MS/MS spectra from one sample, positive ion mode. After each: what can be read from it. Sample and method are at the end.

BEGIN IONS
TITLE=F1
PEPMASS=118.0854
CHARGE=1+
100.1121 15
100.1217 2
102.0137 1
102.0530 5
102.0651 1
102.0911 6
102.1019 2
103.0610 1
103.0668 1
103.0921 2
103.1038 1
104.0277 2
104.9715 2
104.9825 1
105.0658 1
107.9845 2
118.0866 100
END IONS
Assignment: Best ion formula, uncertain: C5H12NO2+. Retention time: 6.9 min.

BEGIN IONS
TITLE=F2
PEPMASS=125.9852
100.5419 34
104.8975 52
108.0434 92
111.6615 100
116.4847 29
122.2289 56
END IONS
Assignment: Reads as inorganic or metal-containing ion. This scan alone may not settle the call. Retention time: 7.8 min.

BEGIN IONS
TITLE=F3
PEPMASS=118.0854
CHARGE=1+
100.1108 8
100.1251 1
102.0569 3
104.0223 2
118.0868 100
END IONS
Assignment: Best ion formula, uncertain: C5H12NO2+. This scan alone may not settle the call. Retention time: 8.1 min.

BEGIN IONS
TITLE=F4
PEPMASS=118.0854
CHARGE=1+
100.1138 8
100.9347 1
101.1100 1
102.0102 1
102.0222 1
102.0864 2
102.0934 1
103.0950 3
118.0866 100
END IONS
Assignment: Best ion formula, uncertain: C5H12NO2+. This scan alone may not settle the call. Retention time: 16.3 min.

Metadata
Species named by the depositors: Environmental
Acquired on: Agilent 6545 LC/Q-TOF
Material: ex vivo human gut microbiome community
Treatment: spironolactone
Study: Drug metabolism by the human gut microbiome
Tags: Human microbiome, drug metabolism
Repository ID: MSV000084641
